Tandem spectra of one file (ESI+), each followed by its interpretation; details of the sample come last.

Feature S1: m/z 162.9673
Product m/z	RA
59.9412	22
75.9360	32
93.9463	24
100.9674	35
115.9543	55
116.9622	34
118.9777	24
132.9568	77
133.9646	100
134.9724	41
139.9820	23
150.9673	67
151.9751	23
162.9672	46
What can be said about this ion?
Likely inorganic or metal-containing ion. Retention time: 30 s.

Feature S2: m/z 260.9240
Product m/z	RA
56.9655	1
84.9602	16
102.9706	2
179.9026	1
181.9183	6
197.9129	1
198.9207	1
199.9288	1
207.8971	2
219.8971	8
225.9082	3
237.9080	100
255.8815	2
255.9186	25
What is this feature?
Likely inorganic or metal-containing ion. Retention time: 30 s.

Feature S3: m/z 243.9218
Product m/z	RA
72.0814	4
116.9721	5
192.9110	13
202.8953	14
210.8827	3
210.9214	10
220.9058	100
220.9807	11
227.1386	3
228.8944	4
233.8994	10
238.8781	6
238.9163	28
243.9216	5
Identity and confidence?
Likely inorganic or metal-containing ion. Retention time: 31 s.

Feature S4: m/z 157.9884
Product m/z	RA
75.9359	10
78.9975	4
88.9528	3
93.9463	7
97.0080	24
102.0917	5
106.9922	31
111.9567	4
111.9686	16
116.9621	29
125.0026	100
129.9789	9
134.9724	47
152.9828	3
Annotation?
Likely inorganic or metal-containing ion. Retention time: 31 s.

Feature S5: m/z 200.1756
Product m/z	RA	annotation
72.0814	35	C4H10N+
85.0766	4	C4H9N2+
88.9688	2
90.9771	9
125.9611	2
128.9508	15
129.1022	72	C6H13N2O+ (loss of C4H9N)
135.9453	5
146.9612	18
153.9557	7
156.1495	4	C8H18N3+ (loss of C2H4O)
158.9612	7
176.9717	6
200.1755	100	precursor
Best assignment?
The ion is C10H22N3O+. A better scan would help confirm this. Retention time: 32 s.

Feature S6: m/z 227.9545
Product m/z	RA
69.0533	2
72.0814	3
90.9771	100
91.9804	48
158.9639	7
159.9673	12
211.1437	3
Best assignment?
Likely inorganic or metal-containing ion. Retention time: 33 s.

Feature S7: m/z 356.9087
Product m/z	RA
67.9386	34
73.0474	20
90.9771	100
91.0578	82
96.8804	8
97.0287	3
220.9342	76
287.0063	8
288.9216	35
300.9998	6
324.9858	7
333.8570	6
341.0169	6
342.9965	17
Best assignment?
Likely inorganic or metal-containing ion. A better scan would help confirm this. Retention time: 34 s.

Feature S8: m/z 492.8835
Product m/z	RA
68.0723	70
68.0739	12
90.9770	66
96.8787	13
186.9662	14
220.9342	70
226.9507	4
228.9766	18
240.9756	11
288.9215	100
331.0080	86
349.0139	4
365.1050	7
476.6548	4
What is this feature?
Likely inorganic or metal-containing ion. Retention time: 34 s.

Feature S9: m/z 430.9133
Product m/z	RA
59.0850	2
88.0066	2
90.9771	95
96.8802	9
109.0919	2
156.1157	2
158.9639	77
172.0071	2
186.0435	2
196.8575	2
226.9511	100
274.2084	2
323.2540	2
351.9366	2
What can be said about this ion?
Likely salt cluster ion: C6H6O12Na7+. Retention time: 34 s.

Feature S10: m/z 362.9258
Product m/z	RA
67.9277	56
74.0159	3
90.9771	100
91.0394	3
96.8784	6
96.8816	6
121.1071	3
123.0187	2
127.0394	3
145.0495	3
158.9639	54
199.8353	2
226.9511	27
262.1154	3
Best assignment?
Likely inorganic or metal-containing ion. Retention time: 34 s.

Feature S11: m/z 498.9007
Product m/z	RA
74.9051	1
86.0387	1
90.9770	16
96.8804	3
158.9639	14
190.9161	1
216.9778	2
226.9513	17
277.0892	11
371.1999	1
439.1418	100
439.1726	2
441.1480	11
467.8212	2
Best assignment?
Likely inorganic or metal-containing ion. A better scan would help confirm this. Retention time: 35 s.

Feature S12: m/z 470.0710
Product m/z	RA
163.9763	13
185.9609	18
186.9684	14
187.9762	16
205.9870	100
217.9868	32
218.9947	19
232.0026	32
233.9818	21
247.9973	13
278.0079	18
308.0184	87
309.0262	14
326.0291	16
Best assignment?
Mass differences fit C6H10O5 to 308.0184. No formula scored well. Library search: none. Retention time: 38 s.

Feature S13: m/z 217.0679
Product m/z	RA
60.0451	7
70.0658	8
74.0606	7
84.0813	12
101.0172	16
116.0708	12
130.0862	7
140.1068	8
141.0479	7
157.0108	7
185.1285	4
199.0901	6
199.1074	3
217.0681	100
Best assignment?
No formula scored well. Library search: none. Retention time: 38 s.

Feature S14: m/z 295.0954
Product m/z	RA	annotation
56.0503	16	C3H6N+
74.0243	41	C2H4NO2+
75.0269	25	C3H7S+
84.0448	6	C4H6NO+
102.0553	13	C4H8NO2+
130.0500	6	C5H8NO3+
149.0266	15	C5H9O3S+
166.0531	100	C5H12NO3S+
168.0654	12	C8H10NO3+
214.0709	5	C9H12NO5+ (loss of CH7NOS)
225.0427	4	C7H13O6S+ (loss of C3H6N2)
231.0975	12	C9H15N2O5+ (loss of CH4OS)
232.0637	5	C9H14NO4S+ (loss of CH5NO2)
295.0957	19	precursor
Best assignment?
Tentatively gamma-Glutamyl-methionine sulfoxide, C[S+]([O-])CCC(NC(=O)CCC(N)C(=O)O)C(=O)O (C10H18N2O6S, [M+H]+). Likely class: Carboxylic acids and derivatives. Retention time: 39 s.
Chance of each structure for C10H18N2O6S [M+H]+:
  gamma-Glutamyl-methionine sulfoxide, C[S+]([O-])CCC(NC(=O)CCC(N)C(=O)O)C(=O)O 0.55
  C[S+]([O-])CCC(NC(=O)C(N)CCC(=O)O)C(=O)O 0.04
  something else 0.41

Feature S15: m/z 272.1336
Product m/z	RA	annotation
57.0343	21	C3H5O+
61.0291	27	C2H5O2+
73.0290	9	C3H5O2+
75.0446	26	C3H7O2+
85.0289	53	C4H5O2+
91.0394	63	C3H7O3+
93.0550	100	C3H9O3+
97.0288	23	C5H5O2+
126.0662	7
127.0390	24	C6H7O3+
145.0494	49	C6H9O4+
163.0599	74	C6H11O5+
228.1705	5
255.1071	8	C9H19O8+ (loss of NH3)
Best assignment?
Tentatively 2-(alpha-galactosyl)glycerol, OCC(CO)OC1OC(CO)C(O)C(O)C1O or a related isomer (C9H18O8, [M+NH4]+). Likely class: Glycerolipids. Retention time: 39 s.
Chance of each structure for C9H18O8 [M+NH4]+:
  2-(alpha-galactosyl)glycerol, OCC(CO)OC1OC(CO)C(O)C(O)C1O 0.62
  OCC(O)COC1OC(CO)C(O)C(O)C1O 0.19
  something else 0.19

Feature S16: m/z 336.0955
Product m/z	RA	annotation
57.0342	31	C3H5O+
75.0446	36	C3H7O2+
81.0340	5	C5H5O+
85.0289	6	C4H5O2+
93.0550	100	C3H9O3+
109.0286	12	C6H5O2+
110.0365	4
110.0814	5
127.0390	17	C6H7O3+
191.0006	35	C6H7O5S+
209.0112	16	C6H9O6S+
227.0218	4	C6H11O7S+
265.0372	10	C9H13O7S+ (loss of H9NO3)
319.0687	6	C9H19O10S+ (loss of NH3)
What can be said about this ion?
Tentatively O=S(=O)(O)CC1OC(OCC(O)CO)C(O)C(O)C1O or a related isomer (C9H18O10S, [M+NH4]+). Likely class: Glycerolipids. Retention time: 39 s.
Chance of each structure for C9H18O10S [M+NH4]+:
  O=S(=O)(O)CC1OC(OCC(O)CO)C(O)C(O)C1O 0.53
  O=S(=O)(O)CC1OC(OC(CO)CO)C(O)C(O)C1O 0.09
  something else 0.38

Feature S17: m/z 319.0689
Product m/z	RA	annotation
57.0342	51	C3H5O+
73.0290	3
75.0446	49	C3H7O2+
81.0340	6	C5H5O+
85.0289	10	C4H5O2+
93.0550	100	C3H9O3+
97.0287	3
99.0444	7	C5H7O2+
109.0286	23	C6H5O2+
110.0365	8
127.0390	30	C6H7O3+
191.0007	36	C6H7O5S+
209.0114	8	C6H9O6S+
265.0373	4
Identity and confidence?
Tentatively O=S(=O)(O)CC1OC(OCC(O)CO)C(O)C(O)C1O or a related isomer (C9H18O10S, [M+H]+). Likely class: Glycerolipids. Retention time: 40 s.
Chance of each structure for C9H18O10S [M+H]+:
  O=S(=O)(O)CC1OC(OCC(O)CO)C(O)C(O)C1O 0.42
  O=S(=O)(O)CC1OC(OC(CO)CO)C(O)C(O)C1O 0.12
  something else 0.46

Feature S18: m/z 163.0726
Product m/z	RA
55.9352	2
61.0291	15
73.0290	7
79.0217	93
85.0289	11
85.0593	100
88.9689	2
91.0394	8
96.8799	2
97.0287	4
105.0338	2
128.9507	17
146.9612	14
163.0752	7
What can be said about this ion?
Fragments with one fitting formula: 91.0394 C3H7O3+, 85.0289 C4H5O2+, 73.0290 C3H5O2+. No formula scored well. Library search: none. Retention time: 42 s.

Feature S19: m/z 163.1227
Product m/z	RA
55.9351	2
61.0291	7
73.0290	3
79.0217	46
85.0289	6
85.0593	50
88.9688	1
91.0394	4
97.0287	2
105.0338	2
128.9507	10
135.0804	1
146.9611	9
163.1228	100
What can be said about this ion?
Fragments with one fitting formula: 91.0394 C3H7O3+. No formula scored well. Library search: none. Retention time: 42 s.

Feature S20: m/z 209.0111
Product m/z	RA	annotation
53.0394	2
55.0186	7	C3H3O+
69.0341	6	C4H5O+
71.0497	3
81.0340	8	C5H5O+
85.0289	4	C4H5O2+
97.0288	6	C5H5O2+
99.0444	18	C5H7O2+
109.0286	19	C6H5O2+ (loss of H4O4S)
110.0364	13	C6H6O2+•
111.0443	1
127.0390	100	C6H7O3+ (loss of H2O3S)
191.0006	27	C6H7O5S+ (loss of H2O)
209.0111	12	precursor
Best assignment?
Tentative composition C6H9O6S+. Retention time: 43 s.

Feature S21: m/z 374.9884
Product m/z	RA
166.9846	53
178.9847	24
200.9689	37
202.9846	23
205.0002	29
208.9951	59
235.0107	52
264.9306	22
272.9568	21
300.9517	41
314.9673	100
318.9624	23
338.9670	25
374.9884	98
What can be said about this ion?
Likely inorganic or metal-containing ion. Retention time: 43 s.

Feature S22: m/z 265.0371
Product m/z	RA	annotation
53.0394	2
57.0342	23	C3H5O+
75.0445	2
81.0340	100	C5H5O+
83.0496	2
103.0393	11	C4H7O3+
109.0286	31	C6H5O2+
127.0390	1
155.0700	3
163.0060	2
183.0650	10	C9H11O4+ (loss of H2O3S)
191.0006	14	C6H7O5S+ (loss of C3H6O2)
209.0113	5	C6H9O6S+ (loss of C3H4O)
265.0372	27	precursor
What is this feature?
Tentative composition C9H13O7S+. Retention time: 43 s.

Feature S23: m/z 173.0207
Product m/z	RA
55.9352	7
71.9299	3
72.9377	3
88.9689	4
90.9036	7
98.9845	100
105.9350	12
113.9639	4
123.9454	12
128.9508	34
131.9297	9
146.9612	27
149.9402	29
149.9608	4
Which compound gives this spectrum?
C3H10O6P+; most likely C3H9O6P as [M+H]+. No structure assigned. Much of the strong signal is not assigned to this ion. Retention time: 44 s.

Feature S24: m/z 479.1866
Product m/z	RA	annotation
84.0449	4	C4H6NO+
96.0448	3
97.0287	1
98.0604	5	C5H8NO+
109.0287	2
126.0550	27	C6H8NO2+
138.0548	100	C7H8NO2+
144.0654	19	C6H10NO3+
168.0653	41	C8H10NO3+
186.0759	37	C8H12NO4+
204.0865	62	C8H14NO5+
276.1075	3
What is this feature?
Likely (NAG)(NAM)-None, CC(=O)NC1C(OC2C(CO)OC(O)C(NC(C)=O)C2OC(C)C(=O)O)OC(CO)C(O)C1O or a close isomer (C19H32N2O13, [M+H-H2O]+). Likely class: Organooxygen compounds. Retention time: 44 s.
Chance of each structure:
  (NAG)(NAM)-None, CC(=O)NC1C(OC2C(CO)OC(O)C(NC(C)=O)C2OC(C)C(=O)O)OC(CO)C(O)C1O as [M+H-H2O]+ 0.48
  (NAG)(anNAM)-None, CC(=O)NC1C(OC2C3COC(O3)C(NC(C)=O)C2OC(C)C(=O)O)OC(CO)C(O)C1O as [M+H]+ 0.07
  beta-MurNAc-(1->4)-GlcpNAc, CC(=O)NC1C(O)OC(CO)C(OC2OC(CO)C(O)C(OC(C)C(=O)O)C2NC(C)=O)C1O as [M+H-H2O]+ 0.07
  CC(=O)NC1C(OC(=O)C(C)OC2C(O)C(CO)OC(O)C2NC(C)=O)OC(CO)C(O)C1O as [M+H-H2O]+ 0.03
  something else 0.35

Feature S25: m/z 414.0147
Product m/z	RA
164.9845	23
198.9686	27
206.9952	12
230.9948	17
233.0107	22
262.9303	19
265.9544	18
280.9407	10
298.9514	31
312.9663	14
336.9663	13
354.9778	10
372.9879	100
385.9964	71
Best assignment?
Likely inorganic or metal-containing ion. Retention time: 45 s.

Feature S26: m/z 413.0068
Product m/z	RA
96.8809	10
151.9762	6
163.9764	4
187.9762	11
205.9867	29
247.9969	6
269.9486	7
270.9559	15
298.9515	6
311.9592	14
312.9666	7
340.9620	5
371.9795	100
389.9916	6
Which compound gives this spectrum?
Likely inorganic or metal-containing ion. Retention time: 46 s.

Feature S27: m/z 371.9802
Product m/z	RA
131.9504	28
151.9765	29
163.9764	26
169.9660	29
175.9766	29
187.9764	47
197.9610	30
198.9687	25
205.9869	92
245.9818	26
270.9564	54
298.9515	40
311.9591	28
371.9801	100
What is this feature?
Likely inorganic or metal-containing ion. Retention time: 47 s.

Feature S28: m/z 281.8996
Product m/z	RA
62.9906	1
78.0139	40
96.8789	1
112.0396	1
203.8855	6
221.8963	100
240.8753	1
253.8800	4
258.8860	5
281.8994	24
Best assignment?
Likely inorganic or metal-containing ion. Retention time: 47 s.

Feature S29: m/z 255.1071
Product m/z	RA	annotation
57.0342	25	C3H5O+
61.0291	28	C2H5O2+
75.0447	18	C3H7O2+
85.0289	49	C4H5O2+
91.0394	61	C3H7O3+
93.0550	43	C3H9O3+
127.0389	22	C6H7O3+
145.0496	25	C6H9O4+
163.0600	21	C6H11O5+ (loss of C3H8O3)
213.9223	100
231.8643	23
231.9326	32
236.9386	16
249.8747	33
What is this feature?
C9H19O8+; most likely C9H18O8 as [M+H]+. No structure assigned. Retention time: 47 s.
Chance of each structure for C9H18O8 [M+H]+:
  OCC(O)COC1OC(CO)C(O)C(O)C1O 0.14
  2-(alpha-galactosyl)glycerol, OCC(CO)OC1OC(CO)C(O)C(O)C1O 0.11
  something else 0.75

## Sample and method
Source given for the study: environmental samples
Extract: PPL solid-phase extraction
Method: laboratory 9
Material: algae extract
Dataset: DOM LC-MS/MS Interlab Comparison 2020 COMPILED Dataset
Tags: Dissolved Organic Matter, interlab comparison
